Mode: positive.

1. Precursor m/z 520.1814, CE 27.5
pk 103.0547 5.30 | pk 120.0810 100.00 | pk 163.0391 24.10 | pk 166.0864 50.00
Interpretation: By mass alone: 120.0810 C8H10N+, 103.0547 C8H7+. No formula scored well. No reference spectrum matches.

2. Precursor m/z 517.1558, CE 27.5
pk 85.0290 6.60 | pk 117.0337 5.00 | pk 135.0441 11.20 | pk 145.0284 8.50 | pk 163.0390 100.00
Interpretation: [M+H]+ of C22H28O14; a weak lead is O=C(C=Cc1ccc(OC2OC(CO)C(O)C(O)C2O)c(O)c1)OC1CC(O)(C(=O)O)CC(O)C1O or something close to it. Estimated probability 0.52.
Candidates for C22H28O14 [M+H]+, with the chance of each: O=C(C=Cc1ccc(OC2OC(CO)C(O)C(O)C2O)c(O)c1)OC1CC(O)(C(=O)O)CC(O)C1O (13%); 4-O-(4-O-glucopyranosylcaffeoyl)quinic acid, O=C(C=Cc1ccc(OC2OC(CO)C(O)C(O)C2O)c(O)c1)OC1C(O)CC(O)(C(=O)O)CC1O (6%); not listed (81%)
Fragment ions: 163.0390 = C9H7O3+; 145.0284 = C9H5O2+; 135.0441 = C8H7O2+; 117.0337 = C8H5O+; 85.0290 = C4H5O2+

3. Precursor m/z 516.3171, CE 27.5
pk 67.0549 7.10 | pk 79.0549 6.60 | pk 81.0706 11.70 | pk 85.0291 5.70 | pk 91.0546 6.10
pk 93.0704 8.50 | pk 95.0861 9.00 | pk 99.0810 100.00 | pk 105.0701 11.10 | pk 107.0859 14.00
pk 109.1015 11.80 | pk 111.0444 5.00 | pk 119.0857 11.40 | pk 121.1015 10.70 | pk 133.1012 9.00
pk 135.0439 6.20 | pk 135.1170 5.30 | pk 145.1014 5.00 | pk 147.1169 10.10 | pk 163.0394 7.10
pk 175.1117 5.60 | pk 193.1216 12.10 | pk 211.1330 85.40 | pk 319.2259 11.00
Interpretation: Best ion formula, uncertain: C26H46NO9+. Estimated probability 0.59.
Fragment ions: 211.1330 = C12H19O3+; 175.1117 = C12H15O+; 163.0394 = C9H7O3+; 147.1169 = C11H15+; 145.1014 = C11H13+; 135.1170 = C10H15+; 135.0439 = C8H7O2+; 133.1012 = C10H13+; 121.1015 = C9H13+; 119.0857 = C9H11+; 111.0444 = C6H7O2+; 109.1015 = C8H13+; 107.0859 = C8H11+; 105.0701 = C8H9+; 99.0810 = C6H11O+; 95.0861 = C7H11+; 93.0704 = C7H9+; 91.0546 = C7H7+; 85.0291 = C4H5O2+; 81.0706 = C6H9+; 79.0549 = C6H7+; 67.0549 = C5H7+

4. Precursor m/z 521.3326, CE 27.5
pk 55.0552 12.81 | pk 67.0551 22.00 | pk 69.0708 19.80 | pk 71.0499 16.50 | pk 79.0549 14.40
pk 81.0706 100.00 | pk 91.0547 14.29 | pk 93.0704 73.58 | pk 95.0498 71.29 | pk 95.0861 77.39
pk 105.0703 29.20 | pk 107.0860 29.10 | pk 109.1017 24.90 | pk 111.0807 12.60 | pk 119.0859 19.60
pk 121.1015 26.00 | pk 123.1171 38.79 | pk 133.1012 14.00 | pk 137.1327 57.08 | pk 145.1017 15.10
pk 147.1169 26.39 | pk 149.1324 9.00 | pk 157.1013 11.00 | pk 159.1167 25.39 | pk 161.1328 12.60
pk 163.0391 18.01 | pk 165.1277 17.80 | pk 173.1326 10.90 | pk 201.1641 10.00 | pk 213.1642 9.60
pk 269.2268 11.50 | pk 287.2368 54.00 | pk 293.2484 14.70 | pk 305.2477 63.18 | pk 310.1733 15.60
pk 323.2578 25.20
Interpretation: C26H49O10+; most likely C26H48O10 as [M+H]+. No structure assigned. Estimated probability 0.73.
Fragment ions: 323.2578 = C20H35O3+; 293.2484 = C19H33O2+; 269.2268 = C20H29+; 213.1642 = C16H21+; 201.1641 = C15H21+; 173.1326 = C13H17+; 165.1277 = C11H17O+; 163.0391 = C9H7O3+; 161.1328 = C12H17+; 159.1167 = C12H15+; 157.1013 = C12H13+; 149.1324 = C11H17+; 147.1169 = C11H15+; 145.1017 = C11H13+; 137.1327 = C10H17+; 133.1012 = C10H13+; 123.1171 = C9H15+; 121.1015 = C9H13+; 119.0859 = C9H11+; 111.0807 = C7H11O+; 109.1017 = C8H13+; 107.0860 = C8H11+; 105.0703 = C8H9+; 95.0861 = C7H11+; 95.0498 = C6H7O+; 93.0704 = C7H9+; 91.0547 = C7H7+; 81.0706 = C6H9+; 79.0549 = C6H7+; 71.0499 = C4H7O+; 69.0708 = C5H9+; 67.0551 = C5H7+; 55.0552 = C4H7+

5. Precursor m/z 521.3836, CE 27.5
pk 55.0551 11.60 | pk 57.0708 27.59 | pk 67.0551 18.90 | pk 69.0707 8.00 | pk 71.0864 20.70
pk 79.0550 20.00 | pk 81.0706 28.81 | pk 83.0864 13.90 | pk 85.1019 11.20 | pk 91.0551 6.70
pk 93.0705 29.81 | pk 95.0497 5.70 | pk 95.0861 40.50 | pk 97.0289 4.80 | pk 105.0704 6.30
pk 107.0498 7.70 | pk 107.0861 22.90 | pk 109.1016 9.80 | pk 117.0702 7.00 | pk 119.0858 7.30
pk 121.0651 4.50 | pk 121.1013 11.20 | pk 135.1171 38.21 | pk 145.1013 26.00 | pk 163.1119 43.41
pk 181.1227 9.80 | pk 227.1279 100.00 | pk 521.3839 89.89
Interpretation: Best ion formula, uncertain: C31H53O6+. Estimated probability 0.81.
Fragment ions: 521.3839 = C31H53O6+ precursor; 227.1279 = C12H19O4+; 181.1227 = C11H17O2+; 163.1119 = C11H15O+; 145.1013 = C11H13+; 135.1171 = C10H15+; 121.1013 = C9H13+; 121.0651 = C8H9O+; 119.0858 = C9H11+; 117.0702 = C9H9+; 109.1016 = C8H13+; 107.0861 = C8H11+; 107.0498 = C7H7O+; 105.0704 = C8H9+; 97.0289 = C5H5O2+; 95.0861 = C7H11+; 95.0497 = C6H7O+; 93.0705 = C7H9+; 91.0551 = C7H7+; 85.1019 = C6H13+; 83.0864 = C6H11+; 81.0706 = C6H9+; 79.0550 = C6H7+; 71.0864 = C5H11+; 69.0707 = C5H9+; 67.0551 = C5H7+; 57.0708 = C4H9+; 55.0551 = C4H7+

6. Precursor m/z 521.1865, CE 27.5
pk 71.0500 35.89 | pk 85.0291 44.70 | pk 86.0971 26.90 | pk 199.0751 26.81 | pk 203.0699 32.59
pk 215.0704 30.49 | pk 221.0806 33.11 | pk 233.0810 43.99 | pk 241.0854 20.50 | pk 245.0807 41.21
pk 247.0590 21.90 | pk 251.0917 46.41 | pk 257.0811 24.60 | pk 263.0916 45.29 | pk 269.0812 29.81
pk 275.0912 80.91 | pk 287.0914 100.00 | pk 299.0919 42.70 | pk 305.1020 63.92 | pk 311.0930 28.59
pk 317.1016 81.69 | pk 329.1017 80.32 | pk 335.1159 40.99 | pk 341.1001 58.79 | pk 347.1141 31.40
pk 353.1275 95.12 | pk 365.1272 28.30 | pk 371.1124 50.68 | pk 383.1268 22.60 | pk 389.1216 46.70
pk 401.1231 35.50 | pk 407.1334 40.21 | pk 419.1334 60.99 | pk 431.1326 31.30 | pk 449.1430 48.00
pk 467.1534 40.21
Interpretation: By mass alone: 86.0971 C5H12N+, 85.0291 C4H5O2+. No formula scored well. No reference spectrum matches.

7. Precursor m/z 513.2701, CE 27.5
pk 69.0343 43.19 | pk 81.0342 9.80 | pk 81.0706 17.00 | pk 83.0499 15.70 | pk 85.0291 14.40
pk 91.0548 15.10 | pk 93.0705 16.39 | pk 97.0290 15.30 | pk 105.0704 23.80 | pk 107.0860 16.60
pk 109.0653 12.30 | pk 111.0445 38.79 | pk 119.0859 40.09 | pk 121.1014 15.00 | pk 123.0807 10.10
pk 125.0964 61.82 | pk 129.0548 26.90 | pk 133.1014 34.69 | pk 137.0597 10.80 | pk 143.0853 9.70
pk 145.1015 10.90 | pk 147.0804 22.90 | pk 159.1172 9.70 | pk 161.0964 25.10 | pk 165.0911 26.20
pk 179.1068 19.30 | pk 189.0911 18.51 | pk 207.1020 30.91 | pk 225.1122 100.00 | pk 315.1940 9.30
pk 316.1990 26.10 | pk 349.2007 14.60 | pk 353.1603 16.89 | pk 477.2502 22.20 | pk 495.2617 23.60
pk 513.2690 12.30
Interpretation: Best ion formula, uncertain: C26H41O10+. Estimated probability 0.76.
Fragment ions: 513.2690 = C26H41O10+ precursor; 495.2617 = C26H39O9+ (H2O lost); 477.2502 = C26H37O8+ (2 H2O lost); 353.1603 = C18H25O7+; 349.2007 = C20H29O5+; 225.1122 = C12H17O4+; 207.1020 = C12H15O3+; 189.0911 = C12H13O2+; 179.1068 = C11H15O2+; 165.0911 = C10H13O2+; 161.0964 = C11H13O+; 159.1172 = C12H15+; 147.0804 = C10H11O+; 145.1015 = C11H13+; 143.0853 = C11H11+; 137.0597 = C8H9O2+; 133.1014 = C10H13+; 129.0548 = C6H9O3+; 125.0964 = C8H13O+; 123.0807 = C8H11O+; 121.1014 = C9H13+; 119.0859 = C9H11+; 111.0445 = C6H7O2+; 109.0653 = C7H9O+; 107.0860 = C8H11+; 105.0704 = C8H9+; 97.0290 = C5H5O2+; 93.0705 = C7H9+; 91.0548 = C7H7+; 85.0291 = C4H5O2+; 83.0499 = C5H7O+; 81.0706 = C6H9+; 81.0342 = C5H5O+; 69.0343 = C4H5O+

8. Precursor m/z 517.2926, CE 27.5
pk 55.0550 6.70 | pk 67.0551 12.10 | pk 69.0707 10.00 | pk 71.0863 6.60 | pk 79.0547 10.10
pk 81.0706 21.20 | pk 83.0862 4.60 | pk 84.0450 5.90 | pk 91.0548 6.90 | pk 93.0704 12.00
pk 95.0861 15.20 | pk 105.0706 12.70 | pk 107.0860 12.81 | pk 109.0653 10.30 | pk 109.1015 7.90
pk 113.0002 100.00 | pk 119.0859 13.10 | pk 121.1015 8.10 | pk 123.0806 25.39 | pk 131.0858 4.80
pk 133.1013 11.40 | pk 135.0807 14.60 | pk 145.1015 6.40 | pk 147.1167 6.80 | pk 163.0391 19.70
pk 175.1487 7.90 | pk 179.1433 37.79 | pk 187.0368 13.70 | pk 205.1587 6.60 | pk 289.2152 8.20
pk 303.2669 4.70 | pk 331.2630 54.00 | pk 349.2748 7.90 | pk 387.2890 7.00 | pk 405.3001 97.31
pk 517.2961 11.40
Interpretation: Best ion formula, uncertain: C26H46O8P+. Estimated probability 0.67.
Fragment ions: 517.2961 = C26H46O8P+ precursor; 405.3001 = C25H41O4+; 387.2890 = C25H39O3+; 349.2748 = C22H37O3+; 331.2630 = C22H35O2+; 205.1587 = C14H21O+; 187.0368 = C4H12O6P+; 179.1433 = C12H19O+; 175.1487 = C13H19+; 163.0391 = C9H7O3+; 147.1167 = C11H15+; 145.1015 = C11H13+; 135.0807 = C9H11O+; 133.1013 = C10H13+; 131.0858 = C10H11+; 123.0806 = C8H11O+; 121.1015 = C9H13+; 119.0859 = C9H11+; 113.0002 = CH6O4P+; 109.1015 = C8H13+; 109.0653 = C7H9O+; 107.0860 = C8H11+; 105.0706 = C8H9+; 95.0861 = C7H11+; 93.0704 = C7H9+; 91.0548 = C7H7+; 83.0862 = C6H11+; 81.0706 = C6H9+; 79.0547 = C6H7+; 71.0863 = C5H11+; 69.0707 = C5H9+; 67.0551 = C5H7+; 55.0550 = C4H7+

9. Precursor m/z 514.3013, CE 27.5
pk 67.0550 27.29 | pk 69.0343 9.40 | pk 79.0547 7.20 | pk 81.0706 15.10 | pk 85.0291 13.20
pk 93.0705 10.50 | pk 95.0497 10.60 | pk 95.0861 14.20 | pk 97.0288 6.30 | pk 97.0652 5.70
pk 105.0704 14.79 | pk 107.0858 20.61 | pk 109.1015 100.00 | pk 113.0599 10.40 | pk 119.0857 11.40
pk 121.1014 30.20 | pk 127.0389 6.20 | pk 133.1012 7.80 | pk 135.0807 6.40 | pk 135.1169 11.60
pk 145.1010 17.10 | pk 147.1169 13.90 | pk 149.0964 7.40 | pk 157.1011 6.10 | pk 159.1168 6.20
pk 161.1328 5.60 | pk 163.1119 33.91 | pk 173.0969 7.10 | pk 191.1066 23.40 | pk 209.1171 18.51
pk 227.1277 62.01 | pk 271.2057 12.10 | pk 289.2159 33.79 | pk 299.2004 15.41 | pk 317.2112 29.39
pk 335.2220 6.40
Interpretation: Best ion formula, uncertain: C26H44NO9+. Estimated probability 0.83.
Fragment ions: 335.2220 = C20H31O4+; 317.2112 = C20H29O3+; 289.2159 = C19H29O2+; 271.2057 = C19H27O+; 227.1277 = C12H19O4+; 209.1171 = C12H17O3+; 191.1066 = C12H15O2+; 173.0969 = C12H13O+; 163.1119 = C11H15O+; 161.1328 = C12H17+; 159.1168 = C12H15+; 157.1011 = C12H13+; 149.0964 = C10H13O+; 147.1169 = C11H15+; 145.1010 = C11H13+; 135.1169 = C10H15+; 135.0807 = C9H11O+; 133.1012 = C10H13+; 127.0389 = C6H7O3+; 121.1014 = C9H13+; 119.0857 = C9H11+; 113.0599 = C6H9O2+; 109.1015 = C8H13+; 107.0858 = C8H11+; 105.0704 = C8H9+; 97.0652 = C6H9O+; 97.0288 = C5H5O2+; 95.0861 = C7H11+; 95.0497 = C6H7O+; 93.0705 = C7H9+; 85.0291 = C4H5O2+; 81.0706 = C6H9+; 79.0547 = C6H7+; 69.0343 = C4H5O+; 67.0550 = C5H7+

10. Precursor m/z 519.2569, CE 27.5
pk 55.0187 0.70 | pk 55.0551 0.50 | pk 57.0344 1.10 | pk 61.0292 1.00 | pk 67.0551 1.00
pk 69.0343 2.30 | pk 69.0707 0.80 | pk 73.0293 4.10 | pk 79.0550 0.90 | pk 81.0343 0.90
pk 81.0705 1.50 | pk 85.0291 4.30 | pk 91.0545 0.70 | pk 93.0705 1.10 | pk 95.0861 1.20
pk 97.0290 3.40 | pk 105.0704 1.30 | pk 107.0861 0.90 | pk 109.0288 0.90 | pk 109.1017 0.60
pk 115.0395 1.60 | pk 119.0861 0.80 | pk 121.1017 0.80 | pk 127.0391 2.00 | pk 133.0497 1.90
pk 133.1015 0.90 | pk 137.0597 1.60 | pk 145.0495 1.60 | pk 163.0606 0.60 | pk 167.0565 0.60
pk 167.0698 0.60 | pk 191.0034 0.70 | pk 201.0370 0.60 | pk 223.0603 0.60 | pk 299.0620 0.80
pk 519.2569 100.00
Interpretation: C26H40NaO9+; most likely C26H40O9 as [M+Na]+. No structure assigned. Estimated probability 0.80.
Candidates for C26H40O9 [M+Na]+, with the chance of each: C=C1CCC2C(C)(COC3OC(CO)C(O)C(O)C3O)C(O)CCC2(C)C1CCC1=CCOC1=O (21%); not listed (79%)
Fragment ions: 519.2569 = C26H40NaO9+ precursor; 223.0603 = C11H11O5+; 201.0370 = C6H10NaO6+; 167.0698 = C9H11O3+; 163.0606 = C6H11O5+; 145.0495 = C6H9O4+; 137.0597 = C8H9O2+; 133.1015 = C10H13+; 133.0497 = C5H9O4+; 127.0391 = C6H7O3+; 121.1017 = C9H13+; 119.0861 = C9H11+; 115.0395 = C5H7O3+; 109.1017 = C8H13+; 109.0288 = C6H5O2+; 107.0861 = C8H11+; 105.0704 = C8H9+; 97.0290 = C5H5O2+; 95.0861 = C7H11+; 93.0705 = C7H9+; 91.0545 = C7H7+; 85.0291 = C4H5O2+; 81.0705 = C6H9+; 81.0343 = C5H5O+; 79.0550 = C6H7+; 73.0293 = C3H5O2+; 69.0707 = C5H9+; 69.0343 = C4H5O+; 67.0551 = C5H7+; 61.0292 = C2H5O2+; 57.0344 = C3H5O+; 55.0551 = C4H7+; 55.0187 = C3H3O+

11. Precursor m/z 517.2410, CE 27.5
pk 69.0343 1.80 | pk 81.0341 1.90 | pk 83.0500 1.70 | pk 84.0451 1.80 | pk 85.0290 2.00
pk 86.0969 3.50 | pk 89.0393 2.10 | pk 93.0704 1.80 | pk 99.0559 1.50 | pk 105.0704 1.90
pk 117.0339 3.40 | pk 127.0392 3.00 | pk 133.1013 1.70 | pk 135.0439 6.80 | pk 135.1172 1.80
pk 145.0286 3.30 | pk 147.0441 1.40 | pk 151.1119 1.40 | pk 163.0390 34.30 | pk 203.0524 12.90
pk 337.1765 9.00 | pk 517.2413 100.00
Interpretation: By mass alone: 135.1172 C10H15+, 127.0392 C6H7O3+, 105.0704 C8H9+, 93.0704 C7H9+, 89.0393 C7H5+, 86.0969 C5H12N+, 85.0290 C4H5O2+, 84.0451 C4H6NO+, 81.0341 C5H5O+. No formula scored well. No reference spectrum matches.

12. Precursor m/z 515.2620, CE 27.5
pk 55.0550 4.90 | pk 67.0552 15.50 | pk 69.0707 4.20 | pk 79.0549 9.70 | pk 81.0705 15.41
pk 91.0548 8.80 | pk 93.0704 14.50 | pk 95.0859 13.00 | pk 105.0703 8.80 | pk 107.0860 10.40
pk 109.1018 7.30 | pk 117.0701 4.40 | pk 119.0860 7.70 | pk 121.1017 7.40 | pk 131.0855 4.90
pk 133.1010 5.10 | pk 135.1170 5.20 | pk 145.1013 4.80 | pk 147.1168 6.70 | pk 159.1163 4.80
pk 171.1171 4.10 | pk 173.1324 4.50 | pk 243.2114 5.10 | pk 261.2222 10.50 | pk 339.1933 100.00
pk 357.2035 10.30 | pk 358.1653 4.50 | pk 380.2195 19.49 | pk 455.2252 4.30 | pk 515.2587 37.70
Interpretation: Best ion formula, uncertain: C27H40NaO8+. Estimated probability 0.61.
Fragment ions: 515.2587 = C27H40NaO8+ precursor; 380.2195 = C21H32O6+•; 357.2035 = C20H30NaO4+; 339.1933 = C20H28NaO3+; 261.2222 = C18H29O+; 243.2114 = C18H27+; 173.1324 = C13H17+; 171.1171 = C13H15+; 159.1163 = C12H15+; 147.1168 = C11H15+; 145.1013 = C11H13+; 135.1170 = C10H15+; 133.1010 = C10H13+; 131.0855 = C10H11+; 121.1017 = C9H13+; 119.0860 = C9H11+; 117.0701 = C9H9+; 109.1018 = C8H13+; 107.0860 = C8H11+; 105.0703 = C8H9+; 95.0859 = C7H11+; 93.0704 = C7H9+; 91.0548 = C7H7+; 81.0705 = C6H9+; 79.0549 = C6H7+; 69.0707 = C5H9+; 67.0552 = C5H7+; 55.0550 = C4H7+

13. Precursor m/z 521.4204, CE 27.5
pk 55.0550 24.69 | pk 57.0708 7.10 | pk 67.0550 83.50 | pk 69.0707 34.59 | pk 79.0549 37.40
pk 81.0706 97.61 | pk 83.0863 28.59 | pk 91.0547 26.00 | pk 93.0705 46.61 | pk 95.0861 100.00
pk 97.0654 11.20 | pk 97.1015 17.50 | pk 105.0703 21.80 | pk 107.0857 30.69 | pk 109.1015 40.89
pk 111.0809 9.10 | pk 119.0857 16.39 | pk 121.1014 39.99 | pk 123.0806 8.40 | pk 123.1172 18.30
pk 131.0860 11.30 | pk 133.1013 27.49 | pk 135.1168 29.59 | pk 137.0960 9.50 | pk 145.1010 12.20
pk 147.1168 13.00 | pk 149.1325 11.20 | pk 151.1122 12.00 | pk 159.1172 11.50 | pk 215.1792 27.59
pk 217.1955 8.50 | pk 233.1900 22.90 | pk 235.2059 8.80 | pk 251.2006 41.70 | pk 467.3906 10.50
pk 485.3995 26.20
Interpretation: C32H57O5+; most likely C32H56O5 as [M+H]+. No structure assigned. Estimated probability 0.72.
Fragment ions: 485.3995 = C32H53O3+ (2 H2O lost); 467.3906 = C32H51O2+ (3 H2O lost); 251.2006 = C16H27O2+; 235.2059 = C16H27O+; 233.1900 = C16H25O+; 217.1955 = C16H25+; 215.1792 = C16H23+; 159.1172 = C12H15+; 151.1122 = C10H15O+; 149.1325 = C11H17+; 147.1168 = C11H15+; 145.1010 = C11H13+; 137.0960 = C9H13O+; 135.1168 = C10H15+; 133.1013 = C10H13+; 131.0860 = C10H11+; 123.1172 = C9H15+; 123.0806 = C8H11O+; 121.1014 = C9H13+; 119.0857 = C9H11+; 111.0809 = C7H11O+; 109.1015 = C8H13+; 107.0857 = C8H11+; 105.0703 = C8H9+; 97.1015 = C7H13+; 97.0654 = C6H9O+; 95.0861 = C7H11+; 93.0705 = C7H9+; 91.0547 = C7H7+; 83.0863 = C6H11+; 81.0706 = C6H9+; 79.0549 = C6H7+; 69.0707 = C5H9+; 67.0550 = C5H7+; 57.0708 = C4H9+; 55.0550 = C4H7+

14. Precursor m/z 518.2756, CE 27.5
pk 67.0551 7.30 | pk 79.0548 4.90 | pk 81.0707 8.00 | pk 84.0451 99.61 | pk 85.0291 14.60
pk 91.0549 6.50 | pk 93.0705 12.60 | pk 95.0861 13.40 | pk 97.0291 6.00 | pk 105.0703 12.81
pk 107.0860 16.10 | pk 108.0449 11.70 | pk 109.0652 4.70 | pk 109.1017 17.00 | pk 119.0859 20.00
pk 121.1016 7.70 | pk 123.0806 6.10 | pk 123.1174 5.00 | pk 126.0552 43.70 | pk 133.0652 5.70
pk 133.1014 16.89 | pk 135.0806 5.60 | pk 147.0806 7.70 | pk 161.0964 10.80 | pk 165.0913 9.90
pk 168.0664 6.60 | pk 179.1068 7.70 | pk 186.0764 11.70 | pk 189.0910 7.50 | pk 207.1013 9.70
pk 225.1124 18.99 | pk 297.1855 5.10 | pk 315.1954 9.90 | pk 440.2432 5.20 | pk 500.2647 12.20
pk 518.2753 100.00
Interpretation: Best ion formula, uncertain: C28H40NO8+. Estimated probability 0.63.
Fragment ions: 518.2753 = C28H40NO8+ precursor; 500.2647 = C28H38NO7+ (H2O lost); 440.2432 = C26H34NO5+ (C2H6O3 lost); 315.1954 = C20H27O3+; 297.1855 = C20H25O2+; 225.1124 = C12H17O4+; 207.1013 = C12H15O3+; 189.0910 = C12H13O2+; 186.0764 = C8H12NO4+; 179.1068 = C11H15O2+; 168.0664 = C8H10NO3+; 165.0913 = C10H13O2+; 161.0964 = C11H13O+; 147.0806 = C10H11O+; 135.0806 = C9H11O+; 133.1014 = C10H13+; 133.0652 = C9H9O+; 126.0552 = C6H8NO2+; 123.1174 = C9H15+; 123.0806 = C8H11O+; 121.1016 = C9H13+; 119.0859 = C9H11+; 109.1017 = C8H13+; 109.0652 = C7H9O+; 108.0449 = C6H6NO+; 107.0860 = C8H11+; 105.0703 = C8H9+; 97.0291 = C5H5O2+; 95.0861 = C7H11+; 93.0705 = C7H9+; 91.0549 = C7H7+; 85.0291 = C4H5O2+; 84.0451 = C4H6NO+; 81.0707 = C6H9+; 79.0548 = C6H7+; 67.0551 = C5H7+

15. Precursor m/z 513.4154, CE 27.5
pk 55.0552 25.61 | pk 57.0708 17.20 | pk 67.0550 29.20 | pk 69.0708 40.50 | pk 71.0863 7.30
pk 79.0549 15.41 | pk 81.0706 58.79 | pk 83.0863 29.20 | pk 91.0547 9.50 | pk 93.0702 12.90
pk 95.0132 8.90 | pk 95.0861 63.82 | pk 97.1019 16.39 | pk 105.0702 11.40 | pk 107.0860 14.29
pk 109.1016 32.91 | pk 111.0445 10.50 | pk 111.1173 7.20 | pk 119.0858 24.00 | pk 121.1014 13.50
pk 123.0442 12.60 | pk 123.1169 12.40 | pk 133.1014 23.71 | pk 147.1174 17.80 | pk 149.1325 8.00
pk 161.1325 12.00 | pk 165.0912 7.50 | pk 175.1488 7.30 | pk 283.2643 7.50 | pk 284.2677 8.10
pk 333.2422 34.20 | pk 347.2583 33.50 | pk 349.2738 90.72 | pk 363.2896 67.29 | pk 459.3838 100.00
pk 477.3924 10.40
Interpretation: Losses from the precursor: 3 H2O to 459.3838. By mass alone: 161.1325 C12H17+, 149.1325 C11H17+, 147.1174 C11H15+, 133.1014 C10H13+, 123.1169 C9H15+, 123.0442 C7H7O2+, 121.1014 C9H13+, 119.0858 C9H11+, 111.1173 C8H15+, 111.0445 C6H7O2+, 109.1016 C8H13+, 107.0860 C8H11+, 105.0702 C8H9+, 97.1019 C7H13+, 95.0861 C7H11+, 95.0132 C5H3O2+, 93.0702 C7H9+, 91.0547 C7H7+, 83.0863 C6H11+, 81.0706 C6H9+, 79.0549 C6H7+, 67.0550 C5H7+. No formula scored well. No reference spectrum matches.

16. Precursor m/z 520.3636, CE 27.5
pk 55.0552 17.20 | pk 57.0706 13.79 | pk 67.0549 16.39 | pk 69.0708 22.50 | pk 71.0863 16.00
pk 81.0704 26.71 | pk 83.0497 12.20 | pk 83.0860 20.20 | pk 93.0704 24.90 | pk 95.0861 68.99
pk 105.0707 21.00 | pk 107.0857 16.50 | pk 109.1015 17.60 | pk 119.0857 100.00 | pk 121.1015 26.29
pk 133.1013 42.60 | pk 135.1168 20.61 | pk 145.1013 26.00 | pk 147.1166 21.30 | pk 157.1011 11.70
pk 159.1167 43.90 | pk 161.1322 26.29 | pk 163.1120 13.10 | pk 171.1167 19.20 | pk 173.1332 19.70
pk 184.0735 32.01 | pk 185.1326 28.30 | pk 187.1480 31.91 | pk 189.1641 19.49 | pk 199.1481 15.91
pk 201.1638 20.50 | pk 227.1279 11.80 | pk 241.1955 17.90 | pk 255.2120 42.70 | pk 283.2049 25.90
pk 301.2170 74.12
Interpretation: Candidate ion formulas, none certain: C30H50NO6+, score 0.85. Assuming C30H50NO6+: fragment formulas: 301.2170 C20H29O2+, 255.2120 C19H27+, 241.1955 C18H25+, 227.1279 C12H19O4+, 201.1638 C15H21+, 199.1481 C15H19+, 189.1641 C14H21+, 187.1480 C14H19+, 185.1326 C14H17+, 173.1332 C13H17+, 171.1167 C13H15+, 163.1120 C11H15O+, 161.1322 C12H17+, 159.1167 C12H15+, 157.1011 C12H13+, 147.1166 C11H15+, 145.1013 C11H13+, 135.1168 C10H15+, 133.1013 C10H13+, 121.1015 C9H13+, 119.0857 C9H11+, 109.1015 C8H13+, 107.0857 C8H11+, 105.0707 C8H9+, 95.0861 C7H11+, 93.0704 C7H9+, 83.0860 C6H11+, 83.0497 C5H7O+, 81.0704 C6H9+, 71.0863 C5H11+, 69.0708 C5H9+, 67.0549 C5H7+, 57.0706 C4H9+, 55.0552 C4H7+. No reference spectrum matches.

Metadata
Species named by the depositors: Solidago canadensis
Acquired on: Q Exactive
Dataset: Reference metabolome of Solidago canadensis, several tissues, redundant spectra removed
